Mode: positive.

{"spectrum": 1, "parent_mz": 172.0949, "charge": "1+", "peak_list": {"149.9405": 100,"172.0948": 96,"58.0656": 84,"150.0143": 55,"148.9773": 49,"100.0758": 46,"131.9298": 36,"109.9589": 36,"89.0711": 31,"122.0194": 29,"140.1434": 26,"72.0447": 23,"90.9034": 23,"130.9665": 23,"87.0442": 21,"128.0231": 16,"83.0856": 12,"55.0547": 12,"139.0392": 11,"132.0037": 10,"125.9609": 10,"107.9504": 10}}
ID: Small ions: 58.0656 C3H8N+. Retention 15 s.

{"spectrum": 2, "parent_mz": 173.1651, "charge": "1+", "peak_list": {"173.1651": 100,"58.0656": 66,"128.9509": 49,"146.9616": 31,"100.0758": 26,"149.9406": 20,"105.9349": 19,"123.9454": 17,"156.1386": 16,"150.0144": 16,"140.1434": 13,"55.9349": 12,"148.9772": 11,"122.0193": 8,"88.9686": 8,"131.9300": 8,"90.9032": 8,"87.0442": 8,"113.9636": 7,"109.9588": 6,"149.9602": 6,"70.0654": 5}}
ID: Best ion formula, uncertain: C9H21N2O+. This spectrum alone may not be enough to confirm it. Retention 17 s.

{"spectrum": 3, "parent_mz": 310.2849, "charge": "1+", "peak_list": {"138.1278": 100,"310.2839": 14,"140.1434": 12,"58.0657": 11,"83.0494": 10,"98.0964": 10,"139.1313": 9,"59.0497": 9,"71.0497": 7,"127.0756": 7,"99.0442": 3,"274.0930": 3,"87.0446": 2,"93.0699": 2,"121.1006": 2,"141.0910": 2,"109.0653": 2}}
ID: Small ions: 140.1434 C9H18N+, 138.1278 C9H16N+, 98.0964 C6H12N+, 59.0497 C3H7O+, 58.0657 C3H8N+. Tentative formulas, best first: C18H36N3O+ 0.28. Retention 18 s.

{"spectrum": 4, "parent_mz": 273.2532, "charge": "1+", "peak_list": {"140.1434": [100, "C9H18N+"],"273.2534": [80, "C15H33N2O2+ precursor"],"58.0656": [61, "C3H8N+"],"237.2324": [12, "C15H29N2+ loss of 2 H2O"],"142.1225": [11, "C8H16NO+"],"160.1333": [10, "C8H18NO2+"],"141.1466": 6,"84.0808": [5, "C5H10N+"],"232.9282": 5,"84.9601": 4,"192.9120": 3,"204.0175": 3,"102.0916": 3,"123.1175": 3,"220.9057": 2,"138.8484": 2,"73.9150": 2}}
ID: Best ion formula, uncertain: C15H33N2O2+. Confidence 0.76. Retention 20 s.

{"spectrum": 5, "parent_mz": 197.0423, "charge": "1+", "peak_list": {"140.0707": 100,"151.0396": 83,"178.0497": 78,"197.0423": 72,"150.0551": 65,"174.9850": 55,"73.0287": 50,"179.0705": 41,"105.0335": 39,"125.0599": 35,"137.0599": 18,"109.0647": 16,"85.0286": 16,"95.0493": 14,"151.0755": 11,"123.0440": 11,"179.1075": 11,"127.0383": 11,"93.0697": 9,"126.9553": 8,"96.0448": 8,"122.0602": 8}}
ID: Best ion formula, uncertain: C7H10NaO5+. May be an in-source fragment. Retention 38 s.

{"spectrum": 6, "parent_mz": 318.1916, "charge": "1+", "peak_list": {"58.0656": [100, "C3H8N+"],"318.1905": [85, "C15H28NO6+ precursor"],"123.1167": [29, "C9H15+"],"150.0629": 16,"81.0700": [8, "C6H9+"],"149.0595": [8, "C9H9O2+"],"140.1434": [7, "C9H18N+"],"265.7985": 5,"101.9760": 5,"236.1442": 4}}
ID: Tentatively the lipid CAR 8:1;O2 (C15H27NO6, [M+H]+). This scan alone may not settle the call. Confidence 0.60. Retention 46 s.

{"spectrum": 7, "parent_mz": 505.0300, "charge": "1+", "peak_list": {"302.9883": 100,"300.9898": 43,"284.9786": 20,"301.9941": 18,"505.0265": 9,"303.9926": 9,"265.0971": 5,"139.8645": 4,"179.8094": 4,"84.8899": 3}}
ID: Tentative formulas, best first: C24H15ClNaO9+ 0.11. Retention 54 s.

{"spectrum": 8, "parent_mz": 296.3060, "charge": "1+", "peak_list": {"296.3059": [100, "C18H38N3+ precursor"],"140.1436": [88, "C9H18N+"],"58.0656": [46, "C3H8N+"],"183.1856": [16, "C11H23N2+"],"59.0496": 7,"141.1464": 5,"250.9377": 4,"95.0493": 4,"83.0492": 3,"277.1437": 3,"93.0697": 3,"81.0702": 3,"76.1003": 3,"52.9258": 3}}
ID: Best ion formula, uncertain: C18H38N3+. Confidence 0.68. Retention 76 s.

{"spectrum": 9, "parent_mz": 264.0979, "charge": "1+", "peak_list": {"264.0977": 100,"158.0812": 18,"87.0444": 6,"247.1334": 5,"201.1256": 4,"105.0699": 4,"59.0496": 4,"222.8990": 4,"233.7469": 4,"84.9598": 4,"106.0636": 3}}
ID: Small ions: 105.0699 C8H9+, 87.0444 C4H7O2+, 59.0496 C3H7O+. Tentative formulas, best first: C12H14N3O4+ 0.43. Retention 88 s.

{"spectrum": 10, "parent_mz": 498.2318, "charge": "1+", "peak_list": {"298.2006": [100, "C16H28NO4+"],"84.0810": [100, "C5H10N+"],"166.1595": [42, "C11H20N+"],"123.1171": [26, "C9H15+"],"344.2073": [15, "C17H30NO6+"],"110.0965": [13, "C7H12N+"],"299.2030": 10,"498.2310": [10, "C19H41KNO11+ precursor"],"102.0911": [8, "C5H12NO+"],"229.1899": 7,"85.0841": 7,"234.8724": 6,"206.8858": 6,"87.8777": 5}}
ID: Best ion formula, uncertain: C19H41KNO11+. This ion alone may not settle the call. Confidence 0.56. Retention 111 s.

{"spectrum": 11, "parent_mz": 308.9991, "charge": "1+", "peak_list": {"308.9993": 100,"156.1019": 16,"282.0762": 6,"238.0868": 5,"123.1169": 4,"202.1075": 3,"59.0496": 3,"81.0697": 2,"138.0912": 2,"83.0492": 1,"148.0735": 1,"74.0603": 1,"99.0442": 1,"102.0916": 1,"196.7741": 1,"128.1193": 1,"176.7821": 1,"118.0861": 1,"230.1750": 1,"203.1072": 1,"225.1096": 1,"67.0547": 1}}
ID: Small ions: 74.0603 C3H8NO+, 59.0496 C3H7O+. Retention 124 s.

{"spectrum": 12, "parent_mz": 495.2694, "charge": "1+", "peak_list": {"184.1697": [100, "C11H22NO+"],"107.0492": [33, "C7H7O+"],"133.0649": [12, "C9H9O+"],"84.0809": [8, "C5H10N+"],"240.1540": 7,"185.1727": 6,"474.7230": 6,"147.0758": [5, "C5H11N2O3+"]}}
ID: Best ion formula, uncertain: C25H39N2O8+. This ion alone may not settle the call. Confidence 0.59. Retention 138 s.

{"spectrum": 13, "parent_mz": 288.1806, "charge": "1+", "peak_list": {"100.0757": [100, "C5H10NO+"],"90.9767": 80,"123.1169": [58, "C9H15+"],"74.0604": [56, "C3H8NO+"],"72.0811": [53, "C4H10N+"],"156.1387": [35, "C9H18NO+ (*C1CC(C)(C)N(O)C(C)(C)C1)"],"81.0701": [28, "C6H9+"],"58.0656": [26, "C3H8N+"],"184.1699": [23, "C11H22NO+"],"220.9354": 22,"115.0392": [14, "C5H7O3+ (*C(=O)CCC(=O)OC)"],"288.1819": [11, "C14H26NO5+ precursor"],"56.0500": [10, "C3H6N+"],"156.0118": 10,"124.0871": 5,"124.1202": 4,"101.0789": 4,"166.0971": 4,"83.0730": 4,"207.1389": 4,"99.0439": 3,"57.0704": 3}}
ID: [M+H]+ of C14H25NO5, probably COC(=O)CCC(=O)OC1CC(C)(C)N(O)C(C)(C)C1. Confidence 0.71. Retention 139 s.
Candidates for C14H25NO5 [M+H]+, with the chance of each: COC(=O)CCC(=O)OC1CC(C)(C)N(O)C(C)(C)C1: 71%; not listed: 29%

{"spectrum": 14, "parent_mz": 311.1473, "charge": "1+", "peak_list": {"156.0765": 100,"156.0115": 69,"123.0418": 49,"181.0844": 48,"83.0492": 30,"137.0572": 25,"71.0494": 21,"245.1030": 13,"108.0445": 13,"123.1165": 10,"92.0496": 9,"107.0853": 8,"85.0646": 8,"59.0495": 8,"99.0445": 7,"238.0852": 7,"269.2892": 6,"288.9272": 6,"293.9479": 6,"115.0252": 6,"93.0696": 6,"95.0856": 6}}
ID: Possibly a dimer of the ion at 156.0765. Small ions: 95.0856 C7H11+, 92.0496 C6H6N+, 59.0495 C3H7O+. Retention 161 s.

{"spectrum": 15, "parent_mz": 325.2290, "charge": "1+", "peak_list": {"86.0966": [100, "C5H12N+"],"91.0544": [63, "C7H7+ benzyl/tropylium"],"233.1659": [27, "C14H21N2O+ loss of C7H8"],"325.2276": [25, "C21H29N2O+ precursor"],"234.1687": 8,"80.9481": 8,"84.0811": [6, "C5H10N+"],"59.0497": [6, "C3H7O+"],"127.0760": 6,"311.9768": 6,"81.0702": [5, "C6H9+"],"90.0458": 5,"105.0330": [5, "C7H5O+"],"60.8931": 4,"80.8857": 4,"53.0708": 4}}
ID: [M]+ of C21H29N2O, probably Denatonium, CC[N+](CC)(CC(=O)Nc1c(C)cccc1C)Cc1ccccc1. Class: Carboxylic acids and derivatives. Confidence 0.88. Retention 162 s.
Candidates for C21H29N2O [M]+, with the chance of each: Denatonium, CC[N+](CC)(CC(=O)Nc1c(C)cccc1C)Cc1ccccc1: 88%; not listed: 12%

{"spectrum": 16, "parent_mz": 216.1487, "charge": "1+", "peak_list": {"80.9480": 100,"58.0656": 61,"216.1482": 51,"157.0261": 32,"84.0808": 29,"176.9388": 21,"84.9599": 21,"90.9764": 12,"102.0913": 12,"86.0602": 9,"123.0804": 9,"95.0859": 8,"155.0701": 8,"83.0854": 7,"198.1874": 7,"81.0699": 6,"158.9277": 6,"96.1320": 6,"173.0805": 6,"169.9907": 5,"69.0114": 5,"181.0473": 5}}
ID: Small ions: 95.0859 C7H11+, 84.0808 C5H10N+, 83.0854 C6H11+, 81.0699 C6H9+, 58.0656 C3H8N+. Possible markers: 84.0808 (lysine or pipecolate immonium). Retention 164 s.

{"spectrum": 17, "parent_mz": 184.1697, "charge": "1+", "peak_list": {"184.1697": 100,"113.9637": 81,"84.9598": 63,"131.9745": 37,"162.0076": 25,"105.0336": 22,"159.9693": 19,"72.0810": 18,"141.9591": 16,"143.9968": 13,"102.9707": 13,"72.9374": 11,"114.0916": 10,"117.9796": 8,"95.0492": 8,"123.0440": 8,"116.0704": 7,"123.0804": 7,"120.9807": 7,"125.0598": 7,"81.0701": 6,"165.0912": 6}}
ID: Best ion formula, uncertain: C11H22NO+. This ion alone may not settle the call. Some main peaks are unassigned, so the spectrum may be mixed. Retention 190 s.

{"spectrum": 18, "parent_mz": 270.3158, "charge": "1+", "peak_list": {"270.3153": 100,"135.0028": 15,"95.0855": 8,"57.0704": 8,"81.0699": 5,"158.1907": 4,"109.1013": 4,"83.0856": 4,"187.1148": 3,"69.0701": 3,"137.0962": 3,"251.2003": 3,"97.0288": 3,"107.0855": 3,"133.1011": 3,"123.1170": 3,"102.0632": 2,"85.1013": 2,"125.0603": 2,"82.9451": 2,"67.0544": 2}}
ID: Best ion formula, uncertain: C18H40N+. Retention 232 s.

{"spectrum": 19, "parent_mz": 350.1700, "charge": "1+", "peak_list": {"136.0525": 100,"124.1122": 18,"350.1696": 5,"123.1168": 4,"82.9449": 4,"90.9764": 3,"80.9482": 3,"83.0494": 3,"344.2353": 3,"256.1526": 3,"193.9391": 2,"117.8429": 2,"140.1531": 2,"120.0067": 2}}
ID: Small ions: 124.1122 C8H14N+. Tentative formulas, best first: C13H30NNaO6P+ 0.10; C17H24N3O5+ 0.08. Retention 247 s.

{"spectrum": 20, "parent_mz": 281.2465, "charge": "1+", "peak_list": {"172.0969": 100,"150.0266": 70,"149.0236": 70,"95.0856": [58, "C7H11+"],"87.0442": [53, "C4H7O2+"],"81.0700": [47, "C6H9+"],"109.1010": [40, "C8H13+"],"240.0843": 36,"83.0857": [32, "C6H11+"],"69.0701": [28, "C5H9+"],"186.1124": 27,"97.1012": [25, "C7H13+"],"101.0595": [25, "C5H9O2+"],"123.1167": [24, "C9H15+"],"57.0703": [23, "C4H9+"],"67.0547": [22, "C5H7+"],"158.0813": 20,"71.0494": [9, "C4H7O+"],"71.0859": [7, "C5H11+"],"281.2486": [7, "C18H33O2+ precursor"],"175.1486": 7,"85.0284": [6, "C4H5O2+"]}}
ID: Best ion formula, uncertain: C18H33O2+. Confidence 0.80. Retention 268 s.

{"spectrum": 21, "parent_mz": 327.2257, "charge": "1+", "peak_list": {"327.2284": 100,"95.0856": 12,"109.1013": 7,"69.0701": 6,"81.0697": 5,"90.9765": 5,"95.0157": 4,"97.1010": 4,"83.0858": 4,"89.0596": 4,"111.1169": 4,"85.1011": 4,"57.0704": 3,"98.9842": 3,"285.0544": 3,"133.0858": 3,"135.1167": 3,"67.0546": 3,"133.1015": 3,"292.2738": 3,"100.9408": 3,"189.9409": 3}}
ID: Small ions: 133.1015 C10H13+, 111.1169 C8H15+, 109.1013 C8H13+, 97.1010 C7H13+, 95.0856 C7H11+, 89.0596 C4H9O2+, 85.1011 C6H13+, 83.0858 C6H11+, 69.0701 C5H9+, 67.0546 C5H7+, 57.0704 C4H9+. Possible markers: 89.0596 (polyethylene glycol unit). Retention 290 s.

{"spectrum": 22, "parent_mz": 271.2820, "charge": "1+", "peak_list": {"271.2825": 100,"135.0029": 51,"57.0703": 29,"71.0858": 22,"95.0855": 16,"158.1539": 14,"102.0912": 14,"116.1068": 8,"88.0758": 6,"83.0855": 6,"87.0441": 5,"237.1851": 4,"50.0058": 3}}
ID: Best ion formula, uncertain: C17H36NO+. What was isolated is the M+1 isotope of that ion. Confidence 0.73. Retention 301 s.

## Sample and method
Acquired on: Q Exactive
Method: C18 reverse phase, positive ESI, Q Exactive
Run type: blank
